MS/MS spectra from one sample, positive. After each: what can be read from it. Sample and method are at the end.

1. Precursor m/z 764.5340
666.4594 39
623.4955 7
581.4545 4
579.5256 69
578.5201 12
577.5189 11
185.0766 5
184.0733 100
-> Ion formula probably C40H77NO10P+. What was isolated is the M+2 isotope of that ion. Observed at 50.9 min.

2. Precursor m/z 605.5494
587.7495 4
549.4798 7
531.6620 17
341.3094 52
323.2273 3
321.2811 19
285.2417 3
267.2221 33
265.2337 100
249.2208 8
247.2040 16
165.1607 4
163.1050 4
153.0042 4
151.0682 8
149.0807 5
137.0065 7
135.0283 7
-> Ion formula probably C39H73O4+. A better scan would help confirm this. Observed at 54.1 min.

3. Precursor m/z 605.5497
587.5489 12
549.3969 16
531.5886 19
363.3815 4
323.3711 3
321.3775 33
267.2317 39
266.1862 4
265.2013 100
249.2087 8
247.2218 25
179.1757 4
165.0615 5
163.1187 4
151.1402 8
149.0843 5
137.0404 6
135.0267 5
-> Ion formula probably C39H73O4+. Observed at 52.8 min.

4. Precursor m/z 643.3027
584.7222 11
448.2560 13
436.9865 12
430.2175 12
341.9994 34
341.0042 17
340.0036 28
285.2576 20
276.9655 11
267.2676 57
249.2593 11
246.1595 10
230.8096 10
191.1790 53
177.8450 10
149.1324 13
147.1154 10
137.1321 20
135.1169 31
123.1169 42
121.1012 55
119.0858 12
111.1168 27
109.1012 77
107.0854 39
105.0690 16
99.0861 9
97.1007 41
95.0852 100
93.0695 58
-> Small ions: 149.1324 C11H17+, 137.1321 C10H17+, 135.1169 C10H15+, 123.1169 C9H15+, 121.1012 C9H13+, 119.0858 C9H11+, 111.1168 C8H15+, 109.1012 C8H13+, 107.0854 C8H11+, 97.1007 C7H13+, 95.0852 C7H11+, 93.0695 C7H9+. Candidate ion formulas, none certain: C25H47N4O15+ (94% of fragment height). Observed at 53.5 min.

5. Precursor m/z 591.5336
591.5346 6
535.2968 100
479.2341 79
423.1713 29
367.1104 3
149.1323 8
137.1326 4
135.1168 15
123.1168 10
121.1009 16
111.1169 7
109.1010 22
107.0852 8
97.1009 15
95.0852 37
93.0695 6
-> Small ions: 149.1323 C11H17+, 135.1168 C10H15+, 123.1168 C9H15+, 121.1009 C9H13+, 111.1169 C8H15+, 109.1010 C8H13+, 107.0852 C8H11+, 97.1009 C7H13+, 95.0852 C7H11+, 93.0695 C7H9+. Observed at 51.4 min.

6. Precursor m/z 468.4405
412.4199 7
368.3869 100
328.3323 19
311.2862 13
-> Tentatively CCCCCCCCCCCCCCCCCC(=O)OCCN1C(C)(C)CC(O)CC1(C)C or a related isomer (C29H57NO3, [M+H]+). A better scan would help confirm this. Observed at 51.8 min.
Ranked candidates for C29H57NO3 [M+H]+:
  CCCCCCCCCCCCCCCCCC(=O)OCCN1C(C)(C)CC(O)CC1(C)C (0.69)
  something else (0.31)
Peaks:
  368.3869: C24H50NO+

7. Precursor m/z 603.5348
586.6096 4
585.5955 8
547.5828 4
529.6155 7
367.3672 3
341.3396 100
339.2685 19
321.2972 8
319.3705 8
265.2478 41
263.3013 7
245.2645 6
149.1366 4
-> Ion formula probably C39H71O4+. Observed at 52.0 min.
Peaks:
  341.3396: C22H45O2+

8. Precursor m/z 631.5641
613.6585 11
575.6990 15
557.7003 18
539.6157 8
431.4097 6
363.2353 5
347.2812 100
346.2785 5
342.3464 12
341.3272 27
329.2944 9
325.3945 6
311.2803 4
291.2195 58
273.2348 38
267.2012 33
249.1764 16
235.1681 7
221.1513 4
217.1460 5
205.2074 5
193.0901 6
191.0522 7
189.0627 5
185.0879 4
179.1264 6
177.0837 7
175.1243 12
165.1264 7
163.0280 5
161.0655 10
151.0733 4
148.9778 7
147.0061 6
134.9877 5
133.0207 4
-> The ion is C41H75O4+. A better scan would help confirm this. Observed at 54.0 min.

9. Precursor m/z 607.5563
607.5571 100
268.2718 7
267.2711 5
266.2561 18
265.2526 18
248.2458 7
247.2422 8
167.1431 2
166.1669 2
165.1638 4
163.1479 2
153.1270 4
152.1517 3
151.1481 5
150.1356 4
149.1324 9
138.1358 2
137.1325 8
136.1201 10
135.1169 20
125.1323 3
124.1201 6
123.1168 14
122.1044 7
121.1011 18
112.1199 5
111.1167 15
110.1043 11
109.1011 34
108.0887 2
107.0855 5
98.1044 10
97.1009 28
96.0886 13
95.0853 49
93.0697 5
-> Ion formula probably C39H73O4+. What was isolated is the M+2 isotope of that ion. Observed at 53.1 min.

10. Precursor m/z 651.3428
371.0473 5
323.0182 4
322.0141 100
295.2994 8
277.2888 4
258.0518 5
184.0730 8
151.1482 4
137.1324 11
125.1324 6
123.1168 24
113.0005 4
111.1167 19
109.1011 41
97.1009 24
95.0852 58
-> Small ions: 137.1324 C10H17+, 125.1324 C9H17+, 123.1168 C9H15+, 111.1167 C8H15+, 109.1011 C8H13+, 97.1009 C7H13+, 95.0852 C7H11+. Observed at 52.2 min.

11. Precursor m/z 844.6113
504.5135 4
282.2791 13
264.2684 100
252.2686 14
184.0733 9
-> Likely the lipid Hex2Cer 34:1;O2 (C46H87NO13, [M+H-H2O]+). Observed at 51.3 min.
Peaks:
  252.2686: C17H34N+
  264.2684: C18H34N+
  282.2791: C18H36NO+

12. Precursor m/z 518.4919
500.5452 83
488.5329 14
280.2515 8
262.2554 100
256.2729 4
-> The ion is C34H64NO2+. A better scan would help confirm this. Observed at 53.7 min.

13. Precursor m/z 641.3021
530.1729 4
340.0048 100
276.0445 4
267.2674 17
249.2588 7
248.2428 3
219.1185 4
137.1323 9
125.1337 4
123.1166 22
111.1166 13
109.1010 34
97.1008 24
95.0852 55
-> Small ions: 137.1323 C10H17+, 123.1166 C9H15+, 111.1166 C8H15+, 109.1010 C8H13+, 97.1008 C7H13+, 95.0852 C7H11+. Observed at 53.5 min.

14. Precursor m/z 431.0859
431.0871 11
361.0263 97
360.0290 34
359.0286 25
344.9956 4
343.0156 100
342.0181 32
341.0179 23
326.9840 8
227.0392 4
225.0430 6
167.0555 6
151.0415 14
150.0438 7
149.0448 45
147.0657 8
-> Reads as metal adduct ion. Observed at 51.0 min.

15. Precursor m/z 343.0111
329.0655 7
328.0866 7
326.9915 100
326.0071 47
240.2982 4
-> Reads as inorganic or metal-containing ion. A better scan would help confirm this. Observed at 51.0 min.

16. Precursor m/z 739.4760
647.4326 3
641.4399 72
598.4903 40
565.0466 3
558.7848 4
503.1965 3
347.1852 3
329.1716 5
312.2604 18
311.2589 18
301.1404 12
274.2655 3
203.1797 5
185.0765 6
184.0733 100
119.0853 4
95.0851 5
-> Candidate ion formulas, none certain: C36H71N2O11S+ (86% of fragment height). Observed at 51.6 min.

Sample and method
Source: Homo sapiens
MS platform: LTQ Orbitrap Velos
Treatment: icMERS-CoV infection
Material: primary lung fibroblasts
Method: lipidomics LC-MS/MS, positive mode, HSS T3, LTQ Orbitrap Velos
Time: 48 h
Dataset: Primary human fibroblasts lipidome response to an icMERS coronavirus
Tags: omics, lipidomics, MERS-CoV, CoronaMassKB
